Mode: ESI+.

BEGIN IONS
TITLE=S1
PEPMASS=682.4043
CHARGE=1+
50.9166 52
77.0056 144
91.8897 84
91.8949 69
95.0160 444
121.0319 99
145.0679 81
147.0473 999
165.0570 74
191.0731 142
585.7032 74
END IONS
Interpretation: Tentative composition C29H62NO16+. The selected precursor is its M+2 isotope peak. RT = 177 s

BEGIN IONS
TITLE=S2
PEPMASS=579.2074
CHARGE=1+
77.0057 133
95.0160 320
145.0674 146
147.0473 542
148.0487 65
167.0705 999 C9H11O3+
173.0600 247 C11H9O2+
181.0497 325 C9H9O4+
189.0940 61
191.0733 109
233.0819 97 C13H13O4+
235.0984 119
387.1436 108 C21H23O7+
417.1570 59
END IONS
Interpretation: The ion is C28H35O13+. A better scan would help confirm this. RT = 166 s

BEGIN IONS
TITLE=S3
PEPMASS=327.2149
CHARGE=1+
57.0704 208 C4H9+
67.0547 136 C5H7+
69.0704 249 C5H9+
71.0859 133 C5H11+
81.0701 223 C6H9+
83.0858 262 C6H11+
85.1014 213 C6H13+
95.0857 290 C7H11+
97.1012 366 C7H13+
107.0855 186 C8H11+
111.1169 194 C8H15+
113.0961 204 C7H13O+
133.1008 130 C10H13+
327.2144 999 C16H32NaO5+ precursor
END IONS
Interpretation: Tentative composition C16H32NaO5+. RT = 302 s

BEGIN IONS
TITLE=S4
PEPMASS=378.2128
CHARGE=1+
57.9897 64
60.0009 61
87.0442 999 C4H7O2+
97.0649 120 C6H9O+
99.0445 79 C5H7O2+
101.0595 78 C5H9O2+
120.8605 72
147.8379 67
313.0467 259
347.8808 86
END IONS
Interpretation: Tentative composition C17H32NO8+. The call may need more than this one scan. RT = 394 s.
Ranked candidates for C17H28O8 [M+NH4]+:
C(OCC(COCC1CO1)(COCC1CO1)COCC1CO1)C1CO1, p=17%
not listed, p=83%

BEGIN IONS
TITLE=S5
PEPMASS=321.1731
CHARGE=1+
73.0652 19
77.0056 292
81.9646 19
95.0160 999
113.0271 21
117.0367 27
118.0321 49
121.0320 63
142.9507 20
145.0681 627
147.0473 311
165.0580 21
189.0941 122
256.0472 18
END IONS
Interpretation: Formula candidates: C15H29O5S+ (score 0.86, explains 84%). The first would be C15H28O5S as [M+H]+. Under C15H29O5S+: assigned ions: 189.0941 C9H17O2S+, 147.0473 C6H11O2S+, 145.0681 C7H13OS+, 121.0320 C4H9O2S+, 95.0160 C2H7O2S+, 77.0056 C2H5OS+. RT = 360 s

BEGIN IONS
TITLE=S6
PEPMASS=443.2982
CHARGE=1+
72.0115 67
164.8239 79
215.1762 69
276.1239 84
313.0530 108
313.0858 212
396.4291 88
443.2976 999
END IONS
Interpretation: Tentative composition C22H44NaO7+. Another ion of the same compound would help confirm this. RT = 339 s

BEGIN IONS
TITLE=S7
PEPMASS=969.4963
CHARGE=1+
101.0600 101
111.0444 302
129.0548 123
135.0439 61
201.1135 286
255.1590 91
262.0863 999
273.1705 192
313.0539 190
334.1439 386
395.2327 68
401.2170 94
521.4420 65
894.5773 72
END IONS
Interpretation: Small ions: 129.0548 C6H9O3+, 111.0444 C6H7O2+, 101.0600 C5H9O2+. RT = 369 s

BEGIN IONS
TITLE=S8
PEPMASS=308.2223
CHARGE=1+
71.0859 172 C5H11+
99.0808 125 C6H11O+
105.0336 289 C7H5O+
107.0858 145 C8H11+
125.0962 124 C8H13O+
135.0441 182 C8H7O2+
164.1071 512 C10H14NO+
192.1383 999 C12H18NO+
234.0923 139
262.0866 889
262.2165 105 C17H28NO+ (loss of CH2O2)
280.0969 307
290.2122 754 C18H28NO2+ (loss of H2O)
308.2220 209 C18H30NO3+ precursor
END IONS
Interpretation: Ion C18H30NO3+, likely [M+H]+ of C18H29NO3; structure open. RT = 309 s.
Ranked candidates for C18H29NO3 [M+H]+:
CCCCCc1ccc(C(=O)CCCCCCCC(=O)O)[nH]1 (in silico), p=18%
not listed, p=82%

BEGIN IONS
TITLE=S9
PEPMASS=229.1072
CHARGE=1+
55.0548 240 C4H7+
67.0546 189 C5H7+
81.0700 253 C6H9+
83.0857 206 C6H11+
97.1013 670 C7H13+
107.0857 238 C8H11+
109.1014 146 C8H13+
125.0962 813 C8H13O+
147.1168 230
153.0915 128 C9H13O2+ (loss of C2H4O3)
171.1013 219 C9H15O3+ (loss of C2H2O2)
184.1698 999
189.1125 652
193.1226 135
END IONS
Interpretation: The ion is C11H17O5+. RT = 194 s

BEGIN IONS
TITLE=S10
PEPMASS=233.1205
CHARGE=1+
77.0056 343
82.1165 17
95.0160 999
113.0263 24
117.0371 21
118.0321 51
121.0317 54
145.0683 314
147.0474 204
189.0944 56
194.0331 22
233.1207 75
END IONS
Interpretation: Formula candidates: C11H21O3S+ (score 0.80, explains 83%). Under C11H21O3S+: peaks explained: 189.0944 C9H17O2S+, 147.0474 C6H11O2S+, 145.0683 C7H13OS+, 121.0317 C4H9O2S+, 95.0160 C2H7O2S+, 77.0056 C2H5OS+. RT = 363 s

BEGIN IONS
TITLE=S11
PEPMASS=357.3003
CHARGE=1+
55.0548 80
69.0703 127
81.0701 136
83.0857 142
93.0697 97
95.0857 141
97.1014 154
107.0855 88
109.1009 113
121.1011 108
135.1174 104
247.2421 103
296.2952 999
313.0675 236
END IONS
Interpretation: The ion is C21H41O4+. RT = 323 s

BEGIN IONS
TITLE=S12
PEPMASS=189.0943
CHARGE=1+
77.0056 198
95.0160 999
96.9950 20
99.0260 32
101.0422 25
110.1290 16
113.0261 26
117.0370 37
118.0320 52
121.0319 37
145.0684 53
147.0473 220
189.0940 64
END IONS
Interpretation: Formula candidates: C9H17O2S+ (score 0.76, explains 81%). Under C9H17O2S+: main product ions: 147.0473 C6H11O2S+, 145.0684 C7H13OS+, 95.0160 C2H7O2S+, 77.0056 C2H5OS+. Neutral losses: C3H6 to 147.0473. RT = 362 s

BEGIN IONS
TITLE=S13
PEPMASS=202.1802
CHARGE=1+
57.0704 245 C4H9+
58.0656 768 C3H8N+
67.0546 18
76.0760 999 C3H10NO+
109.1013 40
127.1118 84 C8H15O+ (loss of C3H9NO)
184.1698 185 C11H22NO+ (loss of H2O)
185.1538 44 C11H21O2+ (loss of NH3)
202.1803 80 C11H24NO2+ precursor
END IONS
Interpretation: [M+H]+ of C11H23NO2; best candidate, uncertain: N-(2-hydroxypropyl)octanamide, CCCCCCCC(=O)NCC(C)O. RT = 216 s.
Ranked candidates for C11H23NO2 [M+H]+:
N-(2-hydroxypropyl)octanamide, CCCCCCCC(=O)NCC(C)O, p=61%
not listed, p=39%

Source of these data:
Organism: Homo sapiens
Mass spectrometer: Q Exactive
Study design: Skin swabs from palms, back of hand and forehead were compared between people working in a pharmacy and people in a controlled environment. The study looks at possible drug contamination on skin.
Material: skin swab
Dataset: Pharm vs Control Skin study
